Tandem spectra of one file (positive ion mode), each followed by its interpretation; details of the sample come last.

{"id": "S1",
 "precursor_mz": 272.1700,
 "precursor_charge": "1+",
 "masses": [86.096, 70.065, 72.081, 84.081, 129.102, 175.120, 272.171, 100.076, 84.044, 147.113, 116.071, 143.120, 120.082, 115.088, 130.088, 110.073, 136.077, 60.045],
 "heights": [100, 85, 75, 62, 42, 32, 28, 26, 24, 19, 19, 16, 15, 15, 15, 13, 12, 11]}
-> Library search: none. No confident formula. Fragments with one fitting formula: 116.071 C5H10NO2+, 86.096 C5H12N+, 84.081 C5H10N+, 84.044 C4H6NO+, 72.081 C4H10N+, 70.065 C4H8N+, 60.045 C2H6NO+. Possible markers: 86.096 (leucine or isoleucine immonium), 84.081 (lysine or pipecolate immonium), 84.044 (glutamate or glutamine fragment). Retention 82 s.

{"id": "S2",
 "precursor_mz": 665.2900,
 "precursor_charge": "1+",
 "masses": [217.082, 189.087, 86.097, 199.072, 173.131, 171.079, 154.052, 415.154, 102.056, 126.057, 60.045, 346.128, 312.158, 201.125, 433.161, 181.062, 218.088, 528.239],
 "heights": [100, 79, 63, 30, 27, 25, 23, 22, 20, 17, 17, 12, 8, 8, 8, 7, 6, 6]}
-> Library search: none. No confident formula. Fragments with one fitting formula: 102.056 C4H8NO2+, 86.097 C5H12N+, 60.045 C2H6NO+. Possible markers: 86.097 (leucine or isoleucine immonium). Retention 83 s.

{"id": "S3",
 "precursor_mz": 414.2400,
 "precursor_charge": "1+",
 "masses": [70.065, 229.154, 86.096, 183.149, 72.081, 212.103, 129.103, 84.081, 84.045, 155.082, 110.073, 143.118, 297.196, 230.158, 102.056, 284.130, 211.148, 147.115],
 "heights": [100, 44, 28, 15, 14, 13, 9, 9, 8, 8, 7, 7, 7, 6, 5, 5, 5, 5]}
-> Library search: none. Tentative formulas, best first: C23H32N3O4+, score 0.09. Fragments with one fitting formula: 102.056 C4H8NO2+, 86.096 C5H12N+, 84.081 C5H10N+, 84.045 C4H6NO+, 72.081 C4H10N+, 70.065 C4H8N+. Possible markers: 86.096 (leucine or isoleucine immonium), 70.065 (proline immonium). Retention 93 s.

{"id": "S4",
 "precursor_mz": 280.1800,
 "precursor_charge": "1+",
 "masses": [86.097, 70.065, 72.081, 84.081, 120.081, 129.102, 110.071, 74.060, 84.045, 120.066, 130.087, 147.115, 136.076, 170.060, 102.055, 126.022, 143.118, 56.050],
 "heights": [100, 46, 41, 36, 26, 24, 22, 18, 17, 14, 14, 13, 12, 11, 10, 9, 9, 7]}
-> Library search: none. No confident formula. Fragments with one fitting formula: 120.081 C8H10N+, 102.055 C4H8NO2+, 86.097 C5H12N+, 84.081 C5H10N+, 74.060 C3H8NO+, 72.081 C4H10N+, 70.065 C4H8N+, 56.050 C3H6N+. Possible markers: 120.081 (phenylalanine immonium), 86.097 (leucine or isoleucine immonium), 84.081 (lysine or pipecolate immonium). Retention 114 s.

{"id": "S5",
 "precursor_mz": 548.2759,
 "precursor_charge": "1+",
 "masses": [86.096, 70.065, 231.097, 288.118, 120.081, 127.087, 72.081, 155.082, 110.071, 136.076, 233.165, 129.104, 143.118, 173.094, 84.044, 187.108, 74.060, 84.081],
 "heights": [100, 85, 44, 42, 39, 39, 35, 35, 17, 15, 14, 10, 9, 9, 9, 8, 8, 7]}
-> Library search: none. No confident formula. Fragments with one fitting formula: 120.081 C8H10N+, 86.096 C5H12N+, 84.081 C5H10N+, 84.044 C4H6NO+, 74.060 C3H8NO+, 72.081 C4H10N+, 70.065 C4H8N+. Possible markers: 120.081 (phenylalanine immonium), 86.096 (leucine or isoleucine immonium), 70.065 (proline immonium). Retention 134 s.

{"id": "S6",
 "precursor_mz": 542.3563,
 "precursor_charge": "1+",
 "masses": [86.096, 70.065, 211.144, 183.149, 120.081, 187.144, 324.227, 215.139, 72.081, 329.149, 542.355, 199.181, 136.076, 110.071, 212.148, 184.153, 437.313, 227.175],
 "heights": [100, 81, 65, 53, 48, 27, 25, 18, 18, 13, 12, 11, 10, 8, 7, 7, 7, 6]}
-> Tentatively CCC(C)C(NC(=O)C(N)CC(C)C)C(=O)NC(C(=O)NC(C(=O)N1CCCC1C(=O)O)C(C)O)C(C)C or a related isomer (C26H47N5O7, [M+H]+). Confidence 0.50. Retention 165 s.
Fragment ions: 70.065 C4H8N+; 72.081 C4H10N+; 86.096 C5H12N+; 110.071 C5H8N3+; 120.081 C8H10N+; 136.076 C8H10NO+; 183.149 C10H19N2O+; 187.144 C9H19N2O2+; 199.181 C11H23N2O+; 211.144 C11H19N2O2+; 215.139 C10H19N2O3+; 227.175 C12H23N2O2+; 324.227 C17H30N3O3+; 437.313 C23H41N4O4+; 542.355 precursor

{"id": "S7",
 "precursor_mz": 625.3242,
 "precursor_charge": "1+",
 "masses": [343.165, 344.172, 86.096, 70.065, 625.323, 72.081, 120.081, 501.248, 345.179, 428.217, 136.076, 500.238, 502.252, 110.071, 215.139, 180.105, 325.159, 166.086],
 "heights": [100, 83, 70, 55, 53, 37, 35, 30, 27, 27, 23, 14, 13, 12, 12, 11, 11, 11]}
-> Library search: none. No confident formula. Fragments with one fitting formula: 120.081 C8H10N+, 86.096 C5H12N+, 72.081 C4H10N+, 70.065 C4H8N+. Possible markers: 120.081 (phenylalanine immonium), 70.065 (proline immonium). Retention 175 s.

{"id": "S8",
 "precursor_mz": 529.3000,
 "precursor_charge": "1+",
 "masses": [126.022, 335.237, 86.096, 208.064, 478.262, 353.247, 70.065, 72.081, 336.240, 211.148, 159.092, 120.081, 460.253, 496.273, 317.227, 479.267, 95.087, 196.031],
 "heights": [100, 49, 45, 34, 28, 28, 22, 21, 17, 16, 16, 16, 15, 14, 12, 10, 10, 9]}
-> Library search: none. No confident formula. Fragments with one fitting formula: 120.081 C8H10N+, 95.087 C7H11+, 86.096 C5H12N+, 72.081 C4H10N+, 70.065 C4H8N+. Possible markers: 120.081 (phenylalanine immonium), 86.096 (leucine or isoleucine immonium), 70.065 (proline immonium). Retention 176 s.

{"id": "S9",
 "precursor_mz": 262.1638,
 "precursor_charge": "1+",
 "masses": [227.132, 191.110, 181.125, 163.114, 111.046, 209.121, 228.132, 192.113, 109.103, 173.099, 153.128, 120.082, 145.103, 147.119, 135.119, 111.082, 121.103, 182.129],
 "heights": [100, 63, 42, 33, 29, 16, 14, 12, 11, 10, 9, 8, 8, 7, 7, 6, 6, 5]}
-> Best ion formula, uncertain: C12H24NO5+. Another ion of the same compound would help confirm this. Some main peaks are unassigned, so the spectrum may be mixed. Retention 186 s.

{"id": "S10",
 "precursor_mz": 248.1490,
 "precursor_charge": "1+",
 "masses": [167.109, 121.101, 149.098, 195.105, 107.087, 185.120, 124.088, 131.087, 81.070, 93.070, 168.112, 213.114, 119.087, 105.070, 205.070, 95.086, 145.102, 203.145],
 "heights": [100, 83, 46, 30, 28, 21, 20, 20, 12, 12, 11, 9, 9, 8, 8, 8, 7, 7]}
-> Ion formula C11H22NO5+; adduct and structure open. A better scan would help confirm this. Some main peaks are unassigned, so the spectrum may be mixed. Retention 186 s.

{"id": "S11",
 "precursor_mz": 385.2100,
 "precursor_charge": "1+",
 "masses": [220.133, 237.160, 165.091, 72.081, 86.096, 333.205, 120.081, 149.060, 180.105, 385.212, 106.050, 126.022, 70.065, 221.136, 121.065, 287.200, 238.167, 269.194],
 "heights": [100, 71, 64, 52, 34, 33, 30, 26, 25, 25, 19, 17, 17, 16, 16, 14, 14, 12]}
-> Best ion formula, uncertain: C22H29N2O4+. Confidence 0.78. Retention 187 s.
Fragment ions: 70.065 C4H8N+; 72.081 C4H10N+; 86.096 C5H12N+; 106.050 C3H8NO3+; 120.081 C8H10N+; 121.065 C8H9O+; 149.060 C9H9O2+; 165.091 C10H13O2+; 220.133 C13H18NO2+; 237.160 C13H21N2O2+; 287.200 C19H27O2+; 385.212 precursor

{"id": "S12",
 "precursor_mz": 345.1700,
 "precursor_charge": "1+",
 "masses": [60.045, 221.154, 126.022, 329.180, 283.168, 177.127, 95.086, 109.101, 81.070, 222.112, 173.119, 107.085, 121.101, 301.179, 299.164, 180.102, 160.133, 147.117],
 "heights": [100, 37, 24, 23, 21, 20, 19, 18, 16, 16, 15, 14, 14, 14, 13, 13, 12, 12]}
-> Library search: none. No confident formula. Mass differences fit CO2 to 301.179, CH2O2 to 299.164. Fragments with one fitting formula: 147.117 C11H15+, 121.101 C9H13+, 109.101 C8H13+, 107.085 C8H11+, 95.086 C7H11+, 81.070 C6H9+, 60.045 C2H6NO+. Retention 197 s.

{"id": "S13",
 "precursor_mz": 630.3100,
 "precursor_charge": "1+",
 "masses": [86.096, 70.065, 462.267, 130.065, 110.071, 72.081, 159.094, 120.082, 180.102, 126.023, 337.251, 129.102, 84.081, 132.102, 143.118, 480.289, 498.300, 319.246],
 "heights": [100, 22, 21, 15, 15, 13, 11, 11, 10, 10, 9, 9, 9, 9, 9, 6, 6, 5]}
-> Best ion formula, uncertain: C26H52N3O10S2+. Another ion of the same compound would help confirm this. Confidence 0.88. Retention 205 s.
Fragment ions: 70.065 C4H8N+; 72.081 C4H10N+; 84.081 C5H10N+; 86.096 C5H12N+; 110.071 C5H8N3+; 126.023 C2H8NO3S+; 129.102 C6H13N2O+; 130.065 C9H8N+; 132.102 C6H14NO2+; 143.118 C7H15N2O+; 159.094 C7H15N2S+; 180.102 C10H14NO2+

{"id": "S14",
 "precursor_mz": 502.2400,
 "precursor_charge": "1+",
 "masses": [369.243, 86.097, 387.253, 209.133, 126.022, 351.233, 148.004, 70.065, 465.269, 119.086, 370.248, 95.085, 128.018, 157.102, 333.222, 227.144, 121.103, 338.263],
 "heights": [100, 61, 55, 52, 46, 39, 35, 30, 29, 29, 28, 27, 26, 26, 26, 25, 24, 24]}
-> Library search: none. No confident formula. Fragments with one fitting formula: 157.102 C12H13+, 121.103 C9H13+, 119.086 C9H11+, 95.085 C7H11+, 86.097 C5H12N+, 70.065 C4H8N+. Possible markers: 86.097 (leucine or isoleucine immonium), 70.065 (proline immonium). Retention 213 s.

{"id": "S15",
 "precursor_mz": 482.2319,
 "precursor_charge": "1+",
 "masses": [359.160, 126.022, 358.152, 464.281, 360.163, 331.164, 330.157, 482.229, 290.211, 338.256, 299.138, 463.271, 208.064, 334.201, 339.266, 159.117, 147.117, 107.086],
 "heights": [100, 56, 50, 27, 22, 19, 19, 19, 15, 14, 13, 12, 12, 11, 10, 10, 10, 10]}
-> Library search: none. No confident formula. Fragments with one fitting formula: 159.117 C12H15+, 147.117 C11H15+, 107.086 C8H11+. Retention 216 s.

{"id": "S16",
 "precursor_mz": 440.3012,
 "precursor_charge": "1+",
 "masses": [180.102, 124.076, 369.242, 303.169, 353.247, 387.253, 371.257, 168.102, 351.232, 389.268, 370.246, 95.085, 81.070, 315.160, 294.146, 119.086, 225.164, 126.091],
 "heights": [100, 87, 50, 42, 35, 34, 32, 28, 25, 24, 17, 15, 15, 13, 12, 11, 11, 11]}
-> Best ion formula, uncertain: C24H42NO6+. Confidence 0.54. Retention 230 s.
Fragment ions: 81.070 C6H9+; 95.085 C7H11+; 119.086 C9H11+; 168.102 C9H14NO2+; 180.102 C10H14NO2+; 225.164 C17H21+; 351.232 C24H31O2+; 369.242 C24H33O3+; 387.253 C24H35O4+

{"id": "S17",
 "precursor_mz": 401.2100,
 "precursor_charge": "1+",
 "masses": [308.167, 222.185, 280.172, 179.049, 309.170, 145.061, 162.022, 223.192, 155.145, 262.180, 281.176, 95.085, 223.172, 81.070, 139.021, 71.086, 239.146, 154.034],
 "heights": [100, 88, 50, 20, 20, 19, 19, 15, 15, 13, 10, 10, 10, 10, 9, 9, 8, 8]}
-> C19H33N2O5S+; most likely C19H32N2O5S as [M+H]+. No structure assigned. Class: Carboxylic acids and derivatives. Confidence 0.80. Retention 250 s.
Fragment ions: 71.086 C5H11+; 81.070 C6H9+; 95.085 C7H11+; 139.021 C7H7OS+; 145.061 C5H9N2O3+; 162.022 C5H8NO3S+; 222.185 C14H24NO+; 239.146 C14H23OS+; 262.180 C16H24NO2+; 280.172 C16H26NOS+; 308.167 C17H26NO2S+

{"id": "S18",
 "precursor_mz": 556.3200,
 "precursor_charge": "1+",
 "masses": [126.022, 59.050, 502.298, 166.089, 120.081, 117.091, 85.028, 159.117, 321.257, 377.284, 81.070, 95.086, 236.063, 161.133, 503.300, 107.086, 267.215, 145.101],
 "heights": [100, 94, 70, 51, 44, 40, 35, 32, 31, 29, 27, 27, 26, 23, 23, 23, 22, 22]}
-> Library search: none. Tentative formulas, best first: C23H52NNaO10P+, score 0.67. If C23H52NNaO10P+: main product ions: 377.284 C20H42O4P+, 321.257 C17H38O3P+, 161.133 C12H17+, 159.117 C12H15+, 145.101 C11H13+, 120.081 C8H10N+, 117.091 C6H13O2+, 107.086 C8H11+, 95.086 C7H11+, 85.028 C4H5O2+, 81.070 C6H9+, 59.050 C3H7O+. Retention 257 s.

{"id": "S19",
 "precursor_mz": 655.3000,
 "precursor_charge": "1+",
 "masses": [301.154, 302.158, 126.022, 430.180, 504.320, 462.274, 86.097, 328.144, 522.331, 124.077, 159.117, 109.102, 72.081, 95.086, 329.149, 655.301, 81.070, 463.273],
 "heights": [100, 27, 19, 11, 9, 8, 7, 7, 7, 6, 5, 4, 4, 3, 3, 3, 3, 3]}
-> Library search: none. No confident formula. Fragments with one fitting formula: 159.117 C12H15+, 124.077 C7H10NO+, 86.097 C5H12N+. Retention 271 s.

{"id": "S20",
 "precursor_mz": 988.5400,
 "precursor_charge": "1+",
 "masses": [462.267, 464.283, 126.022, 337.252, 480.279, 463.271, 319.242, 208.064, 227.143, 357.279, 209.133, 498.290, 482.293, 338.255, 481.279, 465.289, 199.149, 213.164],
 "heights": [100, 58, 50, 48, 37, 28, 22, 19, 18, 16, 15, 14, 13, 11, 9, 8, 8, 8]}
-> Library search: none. No confident formula. Retention 272 s.

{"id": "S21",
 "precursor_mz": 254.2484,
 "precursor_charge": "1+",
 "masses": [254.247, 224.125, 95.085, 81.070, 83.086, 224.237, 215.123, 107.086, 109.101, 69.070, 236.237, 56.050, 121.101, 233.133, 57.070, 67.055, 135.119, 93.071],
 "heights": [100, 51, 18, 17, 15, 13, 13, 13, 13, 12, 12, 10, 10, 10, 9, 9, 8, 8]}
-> Best ion formula, uncertain: C16H32NO+. Confidence 0.78. Retention 276 s.
Fragment ions: 56.050 C3H6N+; 57.070 C4H9+; 67.055 C5H7+; 69.070 C5H9+; 81.070 C6H9+; 83.086 C6H11+; 93.071 C7H9+; 95.085 C7H11+; 107.086 C8H11+; 109.101 C8H13+; 121.101 C9H13+; 224.237 C15H30N+; 236.237 C16H30N+; 254.247 precursor

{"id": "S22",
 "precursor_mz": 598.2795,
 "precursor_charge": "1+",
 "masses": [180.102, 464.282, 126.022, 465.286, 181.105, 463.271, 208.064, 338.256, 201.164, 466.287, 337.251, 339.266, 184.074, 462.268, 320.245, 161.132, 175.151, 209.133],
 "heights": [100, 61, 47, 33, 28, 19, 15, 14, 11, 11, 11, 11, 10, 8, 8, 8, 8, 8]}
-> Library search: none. No confident formula. Fragments with one fitting formula: 161.132 C12H17+. Retention 278 s.

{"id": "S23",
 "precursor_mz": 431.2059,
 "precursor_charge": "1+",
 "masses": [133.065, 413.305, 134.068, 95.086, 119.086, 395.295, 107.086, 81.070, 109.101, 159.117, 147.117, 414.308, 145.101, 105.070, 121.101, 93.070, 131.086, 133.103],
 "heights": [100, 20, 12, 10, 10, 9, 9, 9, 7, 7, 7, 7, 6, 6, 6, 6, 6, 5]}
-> Best ion formula, uncertain: C24H31O7+. Another ion of the same compound would help confirm this. Confidence 0.70. Retention 282 s.
Fragment ions: 81.070 C6H9+; 93.070 C7H9+; 95.086 C7H11+; 105.070 C8H9+; 107.086 C8H11+; 109.101 C8H13+; 119.086 C9H11+; 121.101 C9H13+; 131.086 C10H11+; 133.065 C9H9O+; 145.101 C11H13+; 147.117 C11H15+; 159.117 C12H15+

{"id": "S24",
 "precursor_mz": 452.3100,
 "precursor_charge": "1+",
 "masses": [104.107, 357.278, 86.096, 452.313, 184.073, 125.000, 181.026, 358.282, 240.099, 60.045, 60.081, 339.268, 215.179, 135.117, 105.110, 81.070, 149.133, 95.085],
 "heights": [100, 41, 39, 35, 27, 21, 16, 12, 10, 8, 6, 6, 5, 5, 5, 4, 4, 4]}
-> C22H47NO6P+; most likely C22H46NO6P as [M+H]+. No structure assigned. Class: Glycerophospholipids. Confidence 0.92. Retention 300 s.
Fragment ions: 60.045 C2H6NO+; 60.081 C3H10N+; 81.070 C6H9+; 86.096 C5H12N+; 104.107 C5H14NO+; 125.000 C2H6O4P+; 135.117 C10H15+; 181.026 C5H10O5P+; 184.073 C5H15NO4P+; 215.179 C16H23+; 240.099 C8H19NO5P+; 339.268 C17H40O4P+; 452.313 precursor

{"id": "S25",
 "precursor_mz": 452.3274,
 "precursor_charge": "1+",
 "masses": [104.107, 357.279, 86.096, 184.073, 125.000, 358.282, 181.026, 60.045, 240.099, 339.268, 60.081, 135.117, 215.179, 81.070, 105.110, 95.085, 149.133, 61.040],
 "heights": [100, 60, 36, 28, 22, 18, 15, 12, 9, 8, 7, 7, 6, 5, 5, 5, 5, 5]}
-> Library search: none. No confident formula. Fragments with one fitting formula: 149.133 C11H17+, 135.117 C10H15+, 104.107 C5H14NO+, 95.085 C7H11+, 86.096 C5H12N+, 81.070 C6H9+, 60.081 C3H10N+, 60.045 C2H6NO+. Possible markers: 104.107 (choline). Retention 301 s.

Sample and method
Organism or sample type: Mus musculus
Acquired on: Q Exactive
This injection: material: feces; method: RPLC positive mode Q Exactive; time: age 11.5 weeks; health: obstructive sleep apnea model; genotype: Ldlr knockout; medium: high-fat diet; treatment: intermittent hypoxia and hypercapnia
Project: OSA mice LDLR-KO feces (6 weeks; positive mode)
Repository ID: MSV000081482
